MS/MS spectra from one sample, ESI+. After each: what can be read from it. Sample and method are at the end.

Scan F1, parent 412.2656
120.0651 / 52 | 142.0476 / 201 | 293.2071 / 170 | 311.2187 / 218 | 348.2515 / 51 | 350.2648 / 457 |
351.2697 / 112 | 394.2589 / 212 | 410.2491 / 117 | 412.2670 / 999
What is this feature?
Likely formula C20H39NO6 ([M+Na]+, ion C20H39NNaO6+). This ion alone may not settle the call. Estimated probability 0.76. RT = 4.1 min.
Peak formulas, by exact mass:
- 412.2670 C20H39NNaO6+ precursor
- 394.2589 C20H37NNaO5+ (loss of H2O)
- 350.2648 C19H37NNaO3+ (loss of CH2O3)
- 348.2515 C19H35NNaO3+ (loss of CH2O2 + H2O)
- 311.2187 C16H32NaO4+
- 293.2071 C16H30NaO3+
- 142.0476 C4H9NNaO3+
- 120.0651 C4H10NO3+

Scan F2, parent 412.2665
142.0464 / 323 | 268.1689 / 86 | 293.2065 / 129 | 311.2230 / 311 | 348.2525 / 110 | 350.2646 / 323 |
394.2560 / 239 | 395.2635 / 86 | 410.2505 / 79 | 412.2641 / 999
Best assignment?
Ion formula probably C20H39NNaO6+. This ion alone may not settle the call. Estimated probability 0.53. RT = 4.1 min.
Peak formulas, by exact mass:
- 412.2641 C20H39NNaO6+ precursor
- 394.2560 C20H37NNaO5+ (loss of H2O)
- 350.2646 C19H37NNaO3+ (loss of CH2O3)
- 348.2525 C19H35NNaO3+ (loss of CH2O2 + H2O)
- 142.0464 C4H9NNaO3+

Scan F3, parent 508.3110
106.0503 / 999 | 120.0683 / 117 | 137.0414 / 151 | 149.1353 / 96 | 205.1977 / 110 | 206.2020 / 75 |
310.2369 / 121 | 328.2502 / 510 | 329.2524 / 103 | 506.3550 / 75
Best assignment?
Ion formula probably C24H46NO10+. A better scan would help confirm this. Estimated probability 0.83. RT = 4.1 min.
Peak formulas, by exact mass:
- 328.2502 C18H34NO4+
- 310.2369 C18H32NO3+
- 106.0503 C3H8NO3+
Ranked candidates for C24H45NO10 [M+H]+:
- Broussonetine A, O=C(CCCO)CCCCCCCCCC1NC(CO)C(O)C1OC1OC(CO)C(O)C(O)C1O (14%)
- Broussonetine B, O=C(CCCCO)CCCCCCCCC1NC(CO)C(O)C1OC1OC(CO)C(O)C(O)C1O (13%)
- O=C(O)CC(CCCCCCCCCC1CCC(O)C(CO)N1)OC1OC(CO)C(O)C(O)C1O (3%)
- not listed (70%)

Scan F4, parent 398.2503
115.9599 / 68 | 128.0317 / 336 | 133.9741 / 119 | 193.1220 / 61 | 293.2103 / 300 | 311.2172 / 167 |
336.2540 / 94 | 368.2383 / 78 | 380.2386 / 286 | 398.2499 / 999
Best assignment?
Ion formula C19H37NNaO6+; adduct and structure open. This ion alone may not settle the call. RT = 4.2 min

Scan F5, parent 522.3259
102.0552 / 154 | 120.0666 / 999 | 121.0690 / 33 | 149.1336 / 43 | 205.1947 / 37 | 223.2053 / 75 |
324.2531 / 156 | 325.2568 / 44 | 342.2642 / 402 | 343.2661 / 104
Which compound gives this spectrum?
Likely formula C25H47NO10 ([M+H]+, ion C25H48NO10+). Estimated probability 0.83. RT = 4.2 min.
Peak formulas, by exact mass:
- 342.2642 C19H36NO4+
- 324.2531 C19H34NO3+
- 223.2053 C15H27O+
- 149.1336 C11H17+
- 120.0666 C4H10NO3+
- 102.0552 C4H8NO2+

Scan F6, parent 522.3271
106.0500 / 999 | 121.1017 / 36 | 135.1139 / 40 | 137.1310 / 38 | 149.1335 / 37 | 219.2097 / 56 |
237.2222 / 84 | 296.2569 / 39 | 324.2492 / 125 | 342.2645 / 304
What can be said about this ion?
Likely formula C25H47NO10 ([M+H]+, ion C25H48NO10+). Class: Fatty Acyls. Estimated probability 0.85. RT = 4.4 min.
Peak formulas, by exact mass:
- 342.2645 C19H36NO4+
- 237.2222 C16H29O+
- 219.2097 C16H27+
- 106.0500 C3H8NO3+

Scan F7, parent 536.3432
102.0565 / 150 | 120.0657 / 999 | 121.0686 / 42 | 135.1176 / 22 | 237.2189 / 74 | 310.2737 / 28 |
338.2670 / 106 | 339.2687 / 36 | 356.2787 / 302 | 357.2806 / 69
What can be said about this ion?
Likely formula C26H49NO10 ([M+H]+, ion C26H50NO10+). Estimated probability 0.76. RT = 4.4 min.
Peak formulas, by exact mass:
- 356.2787 C20H38NO4+
- 338.2670 C20H36NO3+
- 120.0657 C4H10NO3+
- 102.0565 C4H8NO2+

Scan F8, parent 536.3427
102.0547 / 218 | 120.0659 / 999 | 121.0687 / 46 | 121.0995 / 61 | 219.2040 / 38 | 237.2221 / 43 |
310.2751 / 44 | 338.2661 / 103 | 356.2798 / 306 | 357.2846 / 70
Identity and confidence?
Likely formula C26H49NO10 ([M+H]+, ion C26H50NO10+). A better scan would help confirm this. Estimated probability 0.81. RT = 4.5 min.
Peak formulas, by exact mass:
- 356.2798 C20H38NO4+
- 310.2751 C19H36NO2+
- 237.2221 C16H29O+
- 120.0659 C4H10NO3+
- 102.0547 C4H8NO2+

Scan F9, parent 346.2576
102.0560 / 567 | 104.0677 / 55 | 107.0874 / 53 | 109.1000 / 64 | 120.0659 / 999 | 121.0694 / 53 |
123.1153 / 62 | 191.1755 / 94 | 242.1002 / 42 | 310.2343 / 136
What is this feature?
Likely formula C18H35NO5 ([M+H]+, ion C18H36NO5+). Class: Carboxylic acids and derivatives. A better scan would help confirm this. Estimated probability 0.79. RT = 4.5 min.
Peak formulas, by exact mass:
- 120.0659 C4H10NO3+
- 102.0560 C4H8NO2+

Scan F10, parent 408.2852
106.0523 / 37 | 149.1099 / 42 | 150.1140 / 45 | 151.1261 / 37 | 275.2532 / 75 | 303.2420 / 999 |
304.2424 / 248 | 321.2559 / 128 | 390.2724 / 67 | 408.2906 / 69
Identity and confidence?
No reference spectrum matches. Ranked ion formulas (unconfirmed): C22H38N3O4+ (62% of fragment height); C20H43NO5P+ (66% of fragment height). The first would be C22H37N3O4 as [M+H]+. Assuming C22H38N3O4+: fragment formulas: 321.2559 C19H33N2O2+, 303.2420 C19H31N2O+, 150.1140 C6H16NO3+. RT = 4.7 min

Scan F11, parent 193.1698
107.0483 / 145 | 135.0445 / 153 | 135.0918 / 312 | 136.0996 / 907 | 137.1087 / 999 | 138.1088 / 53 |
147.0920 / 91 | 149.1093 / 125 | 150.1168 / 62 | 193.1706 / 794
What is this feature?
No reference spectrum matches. Ranked ion formulas (unconfirmed): C12H21N2+ (49% of fragment height). The first would be C12H20N2 as [M+H]+. Assuming C12H21N2+: peaks explained: 137.1087 C8H13N2+, 135.0918 C8H11N2+. Neutral losses: C4H8 to 137.1087. RT = 4.8 min

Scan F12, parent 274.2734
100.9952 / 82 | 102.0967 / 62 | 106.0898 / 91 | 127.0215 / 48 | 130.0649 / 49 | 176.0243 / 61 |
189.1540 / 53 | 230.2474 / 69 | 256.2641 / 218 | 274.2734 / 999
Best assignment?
Ion formula probably C16H36NO2+. RT = 4.9 min

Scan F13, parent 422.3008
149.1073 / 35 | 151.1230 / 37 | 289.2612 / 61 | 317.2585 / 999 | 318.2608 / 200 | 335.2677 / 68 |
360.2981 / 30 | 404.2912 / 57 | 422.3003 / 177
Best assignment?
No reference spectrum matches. Ranked ion formulas (unconfirmed): C23H40N3O4+ (75% of fragment height). The first would be C23H39N3O4 as [M+H]+. Assuming C23H40N3O4+: fragments: 404.2912 C23H38N3O3+, 335.2677 C20H35N2O2+, 317.2585 C20H33N2O+. RT = 5.0 min

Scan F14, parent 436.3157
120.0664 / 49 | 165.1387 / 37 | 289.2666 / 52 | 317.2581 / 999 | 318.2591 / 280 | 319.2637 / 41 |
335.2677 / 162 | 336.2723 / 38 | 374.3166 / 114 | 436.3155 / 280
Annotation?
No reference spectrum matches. Ranked ion formulas (unconfirmed): C24H42N3O4+ (82% of fragment height). The first would be C24H41N3O4 as [M+H]+. Assuming C24H42N3O4+: main product ions: 374.3166 C23H40N3O+, 335.2677 C20H35N2O2+, 317.2581 C20H33N2O+, 289.2666 C19H33N2+, 120.0664 C4H10NO3+. RT = 5.2 min

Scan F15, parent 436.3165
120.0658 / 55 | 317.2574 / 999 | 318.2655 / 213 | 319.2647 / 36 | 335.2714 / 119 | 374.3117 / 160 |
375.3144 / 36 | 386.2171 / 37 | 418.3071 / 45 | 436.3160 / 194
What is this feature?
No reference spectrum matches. Ranked ion formulas (unconfirmed): C24H42N3O4+ (83% of fragment height). The first would be C24H41N3O4 as [M+H]+. Assuming C24H42N3O4+: fragment formulas: 418.3071 C24H40N3O3+, 335.2714 C20H35N2O2+, 318.2655 C17H36NO4+, 120.0658 C4H10NO3+. RT = 5.2 min

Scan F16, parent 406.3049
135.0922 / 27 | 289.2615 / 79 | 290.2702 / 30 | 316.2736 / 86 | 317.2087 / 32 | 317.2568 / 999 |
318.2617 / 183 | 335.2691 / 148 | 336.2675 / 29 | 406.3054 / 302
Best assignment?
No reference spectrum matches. Ranked ion formulas (unconfirmed): C23H40N3O3+ (73% of fragment height). RT = 5.4 min

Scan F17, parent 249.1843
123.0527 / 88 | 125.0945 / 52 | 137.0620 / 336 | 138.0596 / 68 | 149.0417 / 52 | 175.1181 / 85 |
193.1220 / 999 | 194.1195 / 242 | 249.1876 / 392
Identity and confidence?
Tentatively 3',5'-Bis(tert-butyl)-4'-hydroxyacetophenone, CC(=O)c1cc(C(C)(C)C)c(O)c(C(C)(C)C)c1 (C16H24O2, [M+H]+). A better scan would help confirm this. Estimated probability 0.62. RT = 6.1 min.
Peak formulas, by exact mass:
- 249.1876 C16H25O2+ precursor
- 193.1220 C12H17O2+ (loss of C4H8)
Ranked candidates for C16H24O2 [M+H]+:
- 3',5'-Bis(tert-butyl)-4'-hydroxyacetophenone, CC(=O)c1cc(C(C)(C)C)c(O)c(C(C)(C)C)c1 (62%)
- not listed (38%)

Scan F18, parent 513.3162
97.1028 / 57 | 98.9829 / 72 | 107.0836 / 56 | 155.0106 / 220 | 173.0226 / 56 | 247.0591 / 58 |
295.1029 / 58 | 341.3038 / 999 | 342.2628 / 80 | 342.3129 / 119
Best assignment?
Probably LPG 18:0, C24H49O9P, as [M+H]+. Estimated probability 0.75. RT = 6.7 min.
Peak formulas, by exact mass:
- 341.3038 C21H41O3+
- 155.0106 C3H8O5P+
- 97.1028 C7H13+

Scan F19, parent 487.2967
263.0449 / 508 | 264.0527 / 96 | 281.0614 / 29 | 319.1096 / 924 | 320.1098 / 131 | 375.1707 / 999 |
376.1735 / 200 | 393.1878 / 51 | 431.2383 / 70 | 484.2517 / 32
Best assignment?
Tentatively CC(C)(C)c1cc2c(c(C(C)(C)C)c1)OP(=O)(O)Oc1c(cc(C(C)(C)C)cc1C(C)(C)C)C2 (C29H43O4P, [M+H]+). A better scan would help confirm this. Estimated probability 0.53. RT = 6.8 min.
Peak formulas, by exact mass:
- 431.2383 C25H36O4P+ (loss of C4H8)
- 375.1707 C21H28O4P+
- 319.1096 C17H20O4P+
Ranked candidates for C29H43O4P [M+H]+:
- CC(C)(C)c1cc2c(c(C(C)(C)C)c1)OP(=O)(O)Oc1c(cc(C(C)(C)C)cc1C(C)(C)C)C2 (53%)
- not listed (47%)

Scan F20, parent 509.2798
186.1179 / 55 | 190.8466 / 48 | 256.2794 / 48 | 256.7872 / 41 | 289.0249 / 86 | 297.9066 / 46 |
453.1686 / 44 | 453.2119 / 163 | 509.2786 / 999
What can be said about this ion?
Ion formula C29H43NaO4P+; adduct and structure open. This ion alone may not settle the call. RT = 6.8 min

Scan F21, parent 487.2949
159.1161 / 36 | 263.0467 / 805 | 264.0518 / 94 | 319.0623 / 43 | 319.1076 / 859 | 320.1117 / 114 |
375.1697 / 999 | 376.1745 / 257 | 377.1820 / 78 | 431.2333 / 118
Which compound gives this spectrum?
Tentatively CC(C)(C)c1cc2c(c(C(C)(C)C)c1)OP(=O)(O)Oc1c(cc(C(C)(C)C)cc1C(C)(C)C)C2 (C29H43O4P, [M+H]+). Class: Organic phosphoric acids and derivatives. Estimated probability 0.52. RT = 6.9 min.
Peak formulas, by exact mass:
- 431.2333 C25H36O4P+ (loss of C4H8)
- 375.1697 C21H28O4P+
- 319.1076 C17H20O4P+
- 263.0467 C13H12O4P+
Ranked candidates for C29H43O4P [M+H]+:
- CC(C)(C)c1cc2c(c(C(C)(C)C)c1)OP(=O)(O)Oc1c(cc(C(C)(C)C)cc1C(C)(C)C)C2 (52%)
- CC(C)(C)c1ccc2c(C(C)(C)C)c1Cc1c(C(C)(C)C)ccc(c1C(C)(C)C)OP(=O)(O)O2 (4%)
- COP1(=O)Oc2c(cc(C(C)(C)C)cc2C(C)(C)C)-c2cc(C(C)(C)C)cc(C(C)(C)C)c2O1 (4%)
- CC(C)(C)c1cc2c(c(C(C)(C)C)c1)Cc1c(cc(C(C)(C)C)cc1C(C)(C)C)OP(=O)(O)O2 (4%)
- not listed (36%)

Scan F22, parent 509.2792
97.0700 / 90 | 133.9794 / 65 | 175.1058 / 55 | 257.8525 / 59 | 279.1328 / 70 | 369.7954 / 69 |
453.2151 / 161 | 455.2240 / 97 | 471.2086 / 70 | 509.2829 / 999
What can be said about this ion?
Ion formula probably C29H43NaO4P+. This ion alone may not settle the call. RT = 6.9 min

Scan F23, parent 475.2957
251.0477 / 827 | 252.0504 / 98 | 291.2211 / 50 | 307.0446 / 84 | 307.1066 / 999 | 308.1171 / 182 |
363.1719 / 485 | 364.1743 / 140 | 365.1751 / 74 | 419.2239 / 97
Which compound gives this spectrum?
Ion formula C28H44O4P+; adduct and structure open. Class: Organic phosphoric acids and derivatives. A better scan would help confirm this. Estimated probability 0.98. RT = 7.1 min.
Peak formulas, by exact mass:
- 363.1719 C20H28O4P+

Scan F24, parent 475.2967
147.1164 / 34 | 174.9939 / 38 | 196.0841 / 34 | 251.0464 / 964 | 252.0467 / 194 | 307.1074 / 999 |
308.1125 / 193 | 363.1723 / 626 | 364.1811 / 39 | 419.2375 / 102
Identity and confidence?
Likely formula C28H43O4P ([M+H]+, ion C28H44O4P+). Class: Organic phosphoric acids and derivatives. Estimated probability 0.90. RT = 7.1 min.
Peak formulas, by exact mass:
- 419.2375 C24H36O4P+ (loss of C4H8)
- 363.1723 C20H28O4P+
- 307.1074 C16H20O4P+
- 251.0464 C12H12O4P+
Ranked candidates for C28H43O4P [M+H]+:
- bis(2,4-ditert-butylphenyl) hydrogen phosphate, CC(C)(C)c1ccc(OP(=O)(O)Oc2ccc(C(C)(C)C)cc2C(C)(C)C)c(C(C)(C)C)c1 (30%)
- bis(2,6-ditert-butylphenyl) hydrogen phosphate, CC(C)(C)c1cccc(C(C)(C)C)c1OP(=O)(O)Oc1c(C(C)(C)C)cccc1C(C)(C)C (7%)
- CC(C)(C)CC(C)(C)c1ccc(OP(=O)(O)Oc2ccc(C(C)(C)CC(C)(C)C)cc2)cc1 (4%)
- bis(3,5-ditert-butylphenyl) hydrogen phosphate, CC(C)(C)c1cc(OP(=O)(O)Oc2cc(C(C)(C)C)cc(C(C)(C)C)c2)cc(C(C)(C)C)c1 (3%)
- not listed (56%)

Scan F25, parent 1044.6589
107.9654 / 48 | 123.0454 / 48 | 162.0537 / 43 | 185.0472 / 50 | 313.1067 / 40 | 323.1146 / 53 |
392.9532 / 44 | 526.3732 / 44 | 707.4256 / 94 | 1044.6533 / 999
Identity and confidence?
[M+Na]+ of C52H91N7O13; a weak lead is Surfactin B, CC(C)CCCCCCCCC1CC(=O)NC(CCC(=O)O)C(=O)NC(CC(C)C)C(=O)NC(CC(C)C)C(=O)NC(C(C)C)C(=O)NC(CC(=O)O)C(=O)NC(CC(C)C)C(=O)NC(CC(C)C)C(=O)O1 or something close to it. Class: Peptidomimetics. A better scan would help confirm this. Estimated probability 0.67. RT = 7.6 min.
Peak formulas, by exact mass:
- 1044.6533 C52H91N7NaO13+ precursor
- 185.0472 C9H5N4O+
- 123.0454 C7H7O2+
Ranked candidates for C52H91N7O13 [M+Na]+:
- Surfactin B, CC(C)CCCCCCCCC1CC(=O)NC(CCC(=O)O)C(=O)NC(CC(C)C)C(=O)NC(CC(C)C)C(=O)NC(C(C)C)C(=O)NC(CC(=O)O)C(=O)NC(CC(C)C)C(=O)NC(CC(C)C)C(=O)O1 (33%)
- Surfactin, CCCCCCCCCCCC1CC(=O)NC(CCC(=O)O)C(=O)NC(CC(C)C)C(=O)NC(CC(C)C)C(=O)NC(C(C)C)C(=O)NC(CC(=O)O)C(=O)NC(CC(C)C)C(=O)NC(CC(C)C)C(=O)O1 (4%)
- not listed (63%)

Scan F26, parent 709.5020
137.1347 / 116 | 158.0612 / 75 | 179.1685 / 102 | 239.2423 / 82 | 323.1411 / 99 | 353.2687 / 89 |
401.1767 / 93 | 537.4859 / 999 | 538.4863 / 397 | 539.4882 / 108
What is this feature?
Likely formula C37H73O10P ([M+H]+, ion C37H74O10P+). Class: Glycerophospholipids. Estimated probability 0.85. RT = 7.8 min.
Peak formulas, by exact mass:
- 353.2687 C21H37O4+

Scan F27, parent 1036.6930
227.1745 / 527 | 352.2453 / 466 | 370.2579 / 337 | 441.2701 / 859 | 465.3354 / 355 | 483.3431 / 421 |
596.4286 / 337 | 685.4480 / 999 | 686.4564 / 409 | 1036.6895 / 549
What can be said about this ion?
Likely formula C53H93N7O13 ([M+H]+, ion C53H94N7O13+). Estimated probability 0.98. RT = 7.8 min.
Ranked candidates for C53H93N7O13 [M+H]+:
- Surfactin C, CC(C)CCCCCCCCCC1CC(O)=NC(CCC(=O)O)C(O)=NC(CC(C)C)C(O)=NC(CC(C)C)C(O)=NC(C(C)C)C(O)=NC(CC(=O)O)C(O)=NC(CC(C)C)C(O)=NC(CC(C)C)C(=O)O1 (11%)
- CCCCCCCCCCCCC1CC(=O)NC(CCC(=O)O)C(=O)NC(CC(C)C)C(=O)NC(CC(C)C)C(=O)NC(C(C)C)C(=O)NC(CC(=O)O)C(=O)NC(CC(C)C)C(=O)NC(CC(C)C)C(=O)O1 (11%)
- CCC(C)CCCCCCCCC1CC(O)=NC(CCC(=O)O)C(O)=NC(CC(C)C)C(O)=NC(CC(C)C)C(O)=NC(C(C)C)C(O)=NC(CC(=O)O)C(O)=NC(CC(C)C)C(O)=NC(CC(C)C)C(=O)O1 (6%)
- CC(C)CCCCCCCCCCC1OC(=O)C(CC(C)C)NC(=O)C(CC(C)C)NC(=O)C(CC(=O)O)NC(=O)C(C(C)C)NC(=O)C(CC(C)C)NC(=O)C(CC(C)C)NC(=O)C(CCC(=O)O)NC1=O (4%)
- not listed (68%)

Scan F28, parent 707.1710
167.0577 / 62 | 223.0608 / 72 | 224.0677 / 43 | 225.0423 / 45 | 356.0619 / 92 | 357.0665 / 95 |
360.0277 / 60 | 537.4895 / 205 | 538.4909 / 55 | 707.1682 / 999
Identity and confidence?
Reads as siloxane background ion. A better scan would help confirm this. Estimated probability 0.92. RT = 8.6 min

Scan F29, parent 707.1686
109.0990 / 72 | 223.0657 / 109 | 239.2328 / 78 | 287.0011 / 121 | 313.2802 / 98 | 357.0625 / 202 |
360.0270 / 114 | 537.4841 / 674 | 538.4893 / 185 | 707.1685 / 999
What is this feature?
Reads as siloxane background ion. A better scan would help confirm this. Estimated probability 0.93. RT = 8.7 min

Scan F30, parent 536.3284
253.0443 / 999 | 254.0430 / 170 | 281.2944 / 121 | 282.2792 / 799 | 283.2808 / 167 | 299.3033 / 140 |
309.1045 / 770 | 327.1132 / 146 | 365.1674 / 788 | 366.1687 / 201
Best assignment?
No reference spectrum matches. Formula: undetermined. RT = 8.9 min

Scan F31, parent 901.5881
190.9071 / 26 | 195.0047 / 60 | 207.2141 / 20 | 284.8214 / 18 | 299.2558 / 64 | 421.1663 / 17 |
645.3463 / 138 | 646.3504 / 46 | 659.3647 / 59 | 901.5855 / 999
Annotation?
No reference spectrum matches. Formula: undetermined. RT = 9.1 min

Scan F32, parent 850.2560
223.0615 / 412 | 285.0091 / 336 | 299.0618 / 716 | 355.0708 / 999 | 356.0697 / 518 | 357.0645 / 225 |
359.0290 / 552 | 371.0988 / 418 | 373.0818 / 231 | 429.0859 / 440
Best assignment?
Reads as siloxane background ion. Estimated probability 0.95. RT = 9.4 min

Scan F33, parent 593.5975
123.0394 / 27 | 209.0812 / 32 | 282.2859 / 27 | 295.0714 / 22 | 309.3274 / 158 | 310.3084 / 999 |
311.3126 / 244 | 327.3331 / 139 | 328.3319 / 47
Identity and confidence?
Ion formula C38H77N2O2+; adduct and structure open. A better scan would help confirm this. RT = 9.6 min

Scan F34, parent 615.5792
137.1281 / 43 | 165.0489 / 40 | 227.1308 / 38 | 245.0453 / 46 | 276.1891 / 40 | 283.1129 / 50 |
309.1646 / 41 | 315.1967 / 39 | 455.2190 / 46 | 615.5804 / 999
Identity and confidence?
Ion formula C38H76N2NaO2+; adduct and structure open. This ion alone may not settle the call. RT = 9.6 min

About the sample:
Source: Bacillus subtilis
Acquired on: maXis
Study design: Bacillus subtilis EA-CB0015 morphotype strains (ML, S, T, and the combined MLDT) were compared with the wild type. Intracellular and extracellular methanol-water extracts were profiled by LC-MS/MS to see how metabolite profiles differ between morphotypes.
Genotype: morphotype S
Strain: EA-CB0015
Data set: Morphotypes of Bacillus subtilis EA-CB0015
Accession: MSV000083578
